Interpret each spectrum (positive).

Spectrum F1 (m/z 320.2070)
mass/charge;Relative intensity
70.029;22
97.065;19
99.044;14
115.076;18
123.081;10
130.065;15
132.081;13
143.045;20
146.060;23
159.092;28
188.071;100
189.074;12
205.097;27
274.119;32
Fragments with one fitting formula: 159.092 C10H11N2+, 115.076 C6H11O2+, 99.044 C5H7O2+, 97.065 C6H9O+, 70.029 C3H4NO+. Possible markers: 159.092 (tryptophan immonium). Retention 127 s.

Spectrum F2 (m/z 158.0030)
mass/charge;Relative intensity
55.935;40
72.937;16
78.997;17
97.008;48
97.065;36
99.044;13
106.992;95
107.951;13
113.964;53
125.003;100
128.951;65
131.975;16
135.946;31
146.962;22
Likely iron adduct ion: FeC5H10O2+. Retention 124 s.

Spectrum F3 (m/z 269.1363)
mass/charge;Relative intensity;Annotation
109.065;5;C7H9O+ (loss of C5H13NaO4)
123.042;74;C5H8NaO2+ (loss of C7H14O3)
123.081;6;
149.096;4;C10H13O+ (loss of C2H9NaO4)
165.091;6;C10H13O2+ (loss of C2H9NaO3)
181.084;100;C8H14NaO3+ (loss of C4H8O2)
182.087;9;
193.087;5;
269.136;35;C12H22NaO5+ precursor
Ion formula probably C12H22NaO5+. Retention 138 s.

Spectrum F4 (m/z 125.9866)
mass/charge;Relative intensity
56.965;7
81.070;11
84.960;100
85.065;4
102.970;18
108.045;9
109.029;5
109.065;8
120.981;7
Likely calcium adduct ion: CaC3H4NO2+. Retention 122 s.

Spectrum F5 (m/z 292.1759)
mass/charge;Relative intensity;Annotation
85.029;34;C4H5O2+
97.065;90;C6H9O+ (loss of C7H17NO5)
99.044;100;C5H7O2+ (loss of C8H19NO4)
101.060;32;C5H9O2+ (loss of C8H17NO4)
109.065;30;C7H9O+ (loss of C6H17NO5)
111.081;58;C7H11O+ (loss of C6H15NO5)
113.060;33;C6H9O2+ (loss of C7H17NO4)
115.076;59;C6H11O2+ (loss of C7H15NO4)
123.081;30;
139.076;27;C8H11O2+ (loss of C5H15NO4)
153.091;27;C9H13O2+ (loss of C4H13NO4)
169.086;43;
193.123;35;C12H17O2+ (loss of CH9NO4)
211.133;47;C12H19O3+ (loss of CH7NO3)
Ion formula probably C13H26NO6+. Retention 136 s.

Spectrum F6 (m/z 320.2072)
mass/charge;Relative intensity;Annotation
74.097;19;C4H12N+
85.029;19;C4H5O2+
95.086;24;C7H11+
97.065;100;C6H9O+
99.044;35;C5H7O2+
101.060;29;C5H9O2+
109.065;26;C7H9O+
111.081;25;C7H11O+
115.076;40;C6H11O2+
123.081;23;
125.060;21;C7H9O2+ (loss of C8H21NO4)
139.076;45;C8H11O2+ (loss of C7H19NO4)
169.086;16;C9H13O3+ (loss of C6H17NO3)
181.086;20;
Ion formula probably C15H30NO6+. This ion alone may not settle the call. Retention 141 s.

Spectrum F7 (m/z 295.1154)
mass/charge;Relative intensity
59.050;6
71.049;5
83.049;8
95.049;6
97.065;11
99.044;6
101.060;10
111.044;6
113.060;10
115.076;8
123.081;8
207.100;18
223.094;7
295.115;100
Fragments with one fitting formula: 115.076 C6H11O2+, 113.060 C6H9O2+, 111.044 C6H7O2+, 101.060 C5H9O2+, 99.044 C5H7O2+, 97.065 C6H9O+, 95.049 C6H7O+, 83.049 C5H7O+, 71.049 C4H7O+, 59.050 C3H7O+. Retention 132 s.

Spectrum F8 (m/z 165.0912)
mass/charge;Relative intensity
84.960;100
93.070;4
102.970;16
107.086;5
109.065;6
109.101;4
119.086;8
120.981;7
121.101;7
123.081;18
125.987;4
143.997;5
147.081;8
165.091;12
Composition C10H13O2+; not identified further. Much of the strong signal is not assigned to this ion. Retention 142 s.

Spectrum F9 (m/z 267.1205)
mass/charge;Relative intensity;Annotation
97.065;3;C6H9O+ (loss of C6H11NaO4)
113.060;4;C6H9O2+ (loss of C6H11NaO3)
119.086;2;C9H11+ (loss of C3H9NaO5)
123.042;13;C5H8NaO2+ (loss of C7H12O3)
123.081;4;
153.055;2;C8H9O3+ (loss of C4H11NaO2)
161.094;2;C9H14NaO+ (loss of C3H6O4)
179.105;26;C9H16NaO2+ (loss of C3H4O3)
191.069;5;C9H12NaO3+ (loss of C3H8O2)
193.048;4;C8H10NaO4+ (loss of C4H10O)
205.097;3;
209.079;29;C9H14NaO4+ (loss of C3H6O)
210.082;3;
267.120;100;C12H20NaO5+ precursor
Likely formula C12H20O5 ([M+Na]+, ion C12H20NaO5+). Retention 127 s.

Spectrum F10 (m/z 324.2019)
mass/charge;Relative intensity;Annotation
55.055;10;C4H7+
59.050;27;C3H7O+
69.070;11;C5H9+
70.065;14;
71.049;12;C4H7O+
84.081;12;
95.086;20;C7H11+
97.065;100;C6H9O+
99.044;20;C5H7O2+
101.060;34;C5H9O2+
113.060;12;C6H9O2+
115.076;12;C6H11O2+
123.081;21;
131.071;25;C6H11O3+ (loss of C8H19NO4)
Likely formula C14H26O7 ([M+NH4]+, ion C14H30NO7+). Retention 126 s.

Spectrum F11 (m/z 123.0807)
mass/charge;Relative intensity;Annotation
55.055;2;C4H7+ (loss of C4H4O)
56.965;3;
67.055;8;C5H7+ (loss of C3H4O)
70.013;3;
79.018;8;C5H3O+ (loss of C3H8)
79.055;2;C6H7+ (loss of C2H4O)
81.070;7;C6H9+ (loss of C2H2O)
88.023;7;
95.049;4;C6H7O+ (loss of C2H4)
95.086;17;C7H11+ (loss of CO)
96.045;4;
97.065;5;C6H9O+ (loss of C2H2)
100.024;5;
123.081;100;
Likely formula C8H10O ([M+H]+, ion C8H11O+). Retention 124 s.

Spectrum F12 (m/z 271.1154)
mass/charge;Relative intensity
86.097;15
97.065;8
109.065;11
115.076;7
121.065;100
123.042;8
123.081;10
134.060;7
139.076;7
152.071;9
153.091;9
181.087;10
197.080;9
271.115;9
Fragments with one fitting formula: 152.071 C8H10NO2+, 121.065 C8H9O+, 115.076 C6H11O2+, 109.065 C7H9O+, 97.065 C6H9O+, 86.097 C5H12N+. Retention 131 s.

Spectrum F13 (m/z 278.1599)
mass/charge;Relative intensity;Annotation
59.050;20;C3H7O+
95.049;19;C6H7O+ (loss of C6H17NO5)
97.065;80;C6H9O+ (loss of C6H15NO5)
99.044;30;C5H7O2+ (loss of C7H17NO4)
101.060;64;C5H9O2+ (loss of C7H15NO4)
109.065;39;C7H9O+ (loss of C5H15NO5)
113.060;53;C6H9O2+ (loss of C6H15NO4)
115.076;100;C6H11O2+ (loss of C6H13NO4)
125.060;31;C7H9O2+ (loss of C5H15NO4)
139.076;24;C8H11O2+ (loss of C4H13NO4)
149.024;20;C8H5O3+ (loss of C4H19NO3)
155.071;21;
184.105;27;
243.087;29;
Likely formula C12H20O6 ([M+NH4]+, ion C12H24NO6+). Retention 127 s.

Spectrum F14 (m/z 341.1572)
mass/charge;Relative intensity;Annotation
97.065;4;C6H9O+
121.063;4;C6H10NaO+
138.066;4;
183.063;46;C7H12NaO4+ (loss of C8H14O3)
193.120;4;C10H18NaO2+ (loss of C5H8O5)
209.079;100;C9H14NaO4+ (loss of C6H12O3)
210.082;10;
341.157;64;C15H26NaO7+ precursor
Likely formula C15H26O7 ([M+Na]+, ion C15H26NaO7+). Retention 130 s.

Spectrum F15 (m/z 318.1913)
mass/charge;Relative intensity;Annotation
74.097;100;C4H12N+
97.065;12;C6H9O+
97.101;43;C7H13+
101.060;11;C5H9O2+
103.039;15;C4H7O3+
120.081;28;C8H10N+ (loss of C7H18O6)
121.101;14;
123.081;16;
125.060;10;C7H9O2+ (loss of C8H19NO4)
159.092;9;
183.102;14;C10H15O3+ (loss of C5H13NO3)
188.071;33;
205.097;8;
274.119;13;
Ion formula probably C15H28NO6+. A better scan would help confirm this. Retention 130 s.

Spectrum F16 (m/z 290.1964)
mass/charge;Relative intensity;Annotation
74.097;45;
86.097;64;
95.086;26;C7H11+ (loss of C7H17NO5)
97.065;90;C6H9O+ (loss of C8H19NO4)
99.044;100;C5H7O2+ (loss of C9H21NO3)
101.060;63;C5H9O2+ (loss of C9H19NO3)
109.065;29;C7H9O+ (loss of C7H19NO4)
111.081;35;C7H11O+ (loss of C7H17NO4)
113.060;30;C6H9O2+ (loss of C8H19NO3)
115.076;49;C6H11O2+ (loss of C8H17NO3)
123.081;52;
129.055;73;C6H9O3+ (loss of C8H19NO2)
169.086;74;
255.123;52;
Ion formula probably C14H28NO5+. Retention 126 s.

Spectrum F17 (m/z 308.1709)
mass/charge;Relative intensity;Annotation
69.070;23;C5H9+
97.065;96;C6H9O+
101.060;48;C5H9O2+
109.065;54;C7H9O+ (loss of C6H17NO6)
113.060;39;C6H9O2+ (loss of C7H17NO5)
115.076;100;C6H11O2+ (loss of C7H15NO5)
123.081;50;
125.021;22;
125.060;22;C7H9O2+ (loss of C6H17NO5)
127.076;22;C7H11O2+ (loss of C6H15NO5)
141.091;25;C8H13O2+ (loss of C5H13NO5)
169.086;89;C9H13O3+ (loss of C4H13NO4)
187.097;20;C9H15O4+ (loss of C4H11NO3)
207.099;23;
Ion formula probably C13H26NO7+. Retention 121 s.

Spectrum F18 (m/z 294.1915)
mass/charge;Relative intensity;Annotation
71.050;22;C4H7O+
83.049;41;C5H7O+
85.029;35;C4H5O2+
95.049;31;C6H7O+ (loss of C7H21NO5)
97.065;67;C6H9O+ (loss of C7H19NO5)
99.044;30;C5H7O2+ (loss of C8H21NO4)
101.060;62;C5H9O2+ (loss of C8H19NO4)
109.065;28;C7H9O+ (loss of C6H19NO5)
111.044;22;C6H7O2+ (loss of C7H21NO4)
111.080;26;C7H11O+ (loss of C6H17NO5)
113.060;66;C6H9O2+ (loss of C7H19NO4)
115.076;100;C6H11O2+ (loss of C7H17NO4)
165.091;29;C10H13O2+ (loss of C3H15NO4)
259.118;26;
Ion formula probably C13H28NO6+. Retention 130 s.

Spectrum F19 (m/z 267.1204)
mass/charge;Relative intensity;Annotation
95.049;2;C6H7O+ (loss of C6H13NaO4)
97.065;2;C6H9O+ (loss of C6H11NaO4)
113.060;3;C6H9O2+ (loss of C6H11NaO3)
123.042;10;C5H8NaO2+ (loss of C7H12O3)
123.081;2;
125.060;2;C7H9O2+ (loss of C5H11NaO3)
161.093;2;C9H14NaO+ (loss of C3H6O4)
179.105;21;C9H16NaO2+ (loss of C3H4O3)
191.069;6;C9H12NaO3+ (loss of C3H8O2)
209.079;44;C9H14NaO4+ (loss of C3H6O)
210.082;5;
221.115;5;C11H18NaO3+ (loss of CH2O2)
249.110;6;C12H18NaO4+ (loss of H2O)
267.120;100;C12H20NaO5+ precursor
Likely formula C12H20O5 ([M+Na]+, ion C12H20NaO5+). Retention 115 s.

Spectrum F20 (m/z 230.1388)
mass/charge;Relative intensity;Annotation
95.049;39;C6H7O+ (loss of C5H13NO3)
95.086;24;C7H11+ (loss of C4H9NO4)
97.065;33;C6H9O+ (loss of C5H11NO3)
107.086;31;C8H11+ (loss of C3H9NO4)
109.065;91;C7H9O+ (loss of C4H11NO3)
109.101;25;C8H13+ (loss of C3H7NO4)
111.080;31;C7H11O+ (loss of C4H9NO3)
115.076;100;C6H11O2+ (loss of C5H9NO2)
123.081;41;
151.076;24;C9H11O2+ (loss of C2H9NO2)
153.055;31;C8H9O3+ (loss of C3H11NO)
153.091;31;C9H13O2+ (loss of C2H7NO2)
155.071;33;C8H11O3+ (loss of C3H9NO)
169.086;42;C9H13O3+ (loss of C2H7NO)
Likely formula C11H16O4 ([M+NH4]+, ion C11H20NO4+). Retention 120 s.

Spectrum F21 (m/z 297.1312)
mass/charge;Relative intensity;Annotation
55.055;7;C4H7+
71.049;5;C4H7O+
83.049;5;C5H7O+
87.044;5;C4H7O2+
97.065;8;C6H9O+
109.101;4;C8H13+ (loss of C5H9NaO6)
124.977;4;
125.096;5;C8H13O+ (loss of C5H9NaO5)
155.068;9;C6H12NaO3+ (loss of C7H10O3)
209.115;21;C10H18NaO3+ (loss of C3H4O3)
211.131;9;C10H20NaO3+ (loss of C3H2O3)
256.906;5;
276.059;5;
297.131;100;C13H22NaO6+ precursor
Ion formula probably C13H22NaO6+. A better scan would help confirm this. Retention 114 s.

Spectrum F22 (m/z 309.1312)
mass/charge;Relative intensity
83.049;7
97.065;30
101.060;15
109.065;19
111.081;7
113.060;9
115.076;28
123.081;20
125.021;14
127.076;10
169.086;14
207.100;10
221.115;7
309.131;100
Fragments with one fitting formula: 127.076 C7H11O2+, 115.076 C6H11O2+, 113.060 C6H9O2+, 111.081 C7H11O+, 109.065 C7H9O+, 101.060 C5H9O2+, 97.065 C6H9O+, 83.049 C5H7O+. Retention 121 s.

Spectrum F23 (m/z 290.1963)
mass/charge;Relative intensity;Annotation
95.049;38;C6H7O+ (loss of C8H21NO4)
97.065;47;C6H9O+ (loss of C8H19NO4)
99.044;24;C5H7O2+ (loss of C9H21NO3)
101.060;100;C5H9O2+ (loss of C9H19NO3)
109.065;36;C7H9O+ (loss of C7H19NO4)
111.044;23;C6H7O2+ (loss of C8H21NO3)
111.081;23;C7H11O+ (loss of C7H17NO4)
113.060;63;C6H9O2+ (loss of C8H19NO3)
123.081;74;
127.039;32;C6H7O3+ (loss of C8H21NO2)
129.055;25;C6H9O3+ (loss of C8H19NO2)
153.091;26;C9H13O2+ (loss of C5H15NO3)
213.113;23;C11H17O4+ (loss of C3H11NO)
239.128;39;
Likely formula C14H24O5 ([M+NH4]+, ion C14H28NO5+). Retention 114 s.

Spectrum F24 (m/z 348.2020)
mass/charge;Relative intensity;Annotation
74.097;70;
97.065;100;C6H9O+
99.044;34;C5H7O2+
101.060;47;C5H9O2+
109.065;67;C7H9O+
111.044;33;C6H7O2+
113.060;33;C6H9O2+
115.076;63;C6H11O2+
123.081;79;
125.060;37;C7H9O2+
151.075;27;C9H11O2+ (loss of C7H19NO5)
167.071;31;C9H11O3+ (loss of C7H19NO4)
169.086;56;C9H13O3+ (loss of C7H17NO4)
185.081;28;C9H13O4+ (loss of C7H17NO3)
Ion formula probably C16H30NO7+. Retention 142 s.

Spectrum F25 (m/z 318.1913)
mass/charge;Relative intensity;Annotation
74.097;100;C4H12N+
86.097;20;C5H12N+
95.086;12;C7H11+
97.065;27;C6H9O+
97.101;39;C7H13+
115.076;16;C6H11O2+
121.101;17;
123.081;20;
125.060;12;C7H9O2+ (loss of C8H19NO4)
137.096;13;
139.076;16;C8H11O2+ (loss of C7H17NO4)
159.077;12;
181.086;13;
199.097;16;C10H15O4+ (loss of C5H13NO2)
Ion formula probably C15H28NO6+. Retention 116 s.

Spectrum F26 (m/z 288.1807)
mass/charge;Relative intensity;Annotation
74.097;38;C4H12N+
86.097;100;C5H12N+
88.039;19;C3H6NO2+
109.065;20;C7H9O+ (loss of C7H17NO4)
111.044;16;C6H7O2+ (loss of C8H19NO3)
123.081;21;
127.076;13;C7H11O2+ (loss of C7H15NO3)
129.055;46;C6H9O3+ (loss of C8H17NO2)
132.102;22;C6H14NO2+ (loss of C8H12O3)
158.045;15;C6H8NO4+ (loss of C8H18O)
169.086;36;C9H13O3+ (loss of C5H13NO2)
201.124;19;
209.117;14;C12H17O3+ (loss of C2H9NO2)
255.123;24;
Likely formula C14H25NO5 ([M+H]+, ion C14H26NO5+). Class: Carboxylic acids and derivatives. Retention 128 s.

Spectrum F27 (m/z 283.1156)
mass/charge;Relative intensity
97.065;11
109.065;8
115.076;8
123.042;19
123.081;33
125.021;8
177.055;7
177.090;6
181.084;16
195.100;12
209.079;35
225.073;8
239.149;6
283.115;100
Fragments with one fitting formula: 115.076 C6H11O2+, 109.065 C7H9O+, 97.065 C6H9O+. Retention 136 s.

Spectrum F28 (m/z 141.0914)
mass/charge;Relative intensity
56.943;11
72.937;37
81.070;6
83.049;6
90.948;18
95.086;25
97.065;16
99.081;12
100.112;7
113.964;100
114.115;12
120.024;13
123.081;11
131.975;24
Composition C8H13O2+; not identified further. A better scan would help confirm this. Much of the strong signal is not assigned to this ion. Retention 138 s.

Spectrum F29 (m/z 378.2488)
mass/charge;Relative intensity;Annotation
73.065;15;C4H9O+
95.086;24;C7H11+
97.065;65;C6H9O+
99.044;27;C5H7O2+
101.060;69;C5H9O2+
113.096;37;C7H13O+
115.076;21;C6H11O2+
121.101;14;
123.081;100;
125.060;62;C7H9O2+
137.096;43;
139.076;25;C8H11O2+
183.102;21;C10H15O3+ (loss of C8H21NO4)
378.249;28;C18H36NO7+ precursor
Likely formula C18H32O7 ([M+NH4]+, ion C18H36NO7+). Retention 116 s.
Possible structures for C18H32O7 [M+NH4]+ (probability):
- 0.05 CC1(C)OCC(C2OC(C)(C)OC2CC2OOC(C)(C)C(C)(C)O2)O1
- 0.05 CC1(C)OCC(C2OC(C)(C)OC2C2OC(C)(C)OC2CCCO)O1
- 0.90 not listed

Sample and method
Organism: Mus musculus
MS platform: Q Exactive
Preparation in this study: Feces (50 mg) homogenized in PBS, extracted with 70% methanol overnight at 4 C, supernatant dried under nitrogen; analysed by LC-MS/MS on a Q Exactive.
Material: feces
Treatment: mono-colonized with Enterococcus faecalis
Data set: Mono-Colonized GF Reporter Mice
Tags: Germ-free, Mouse
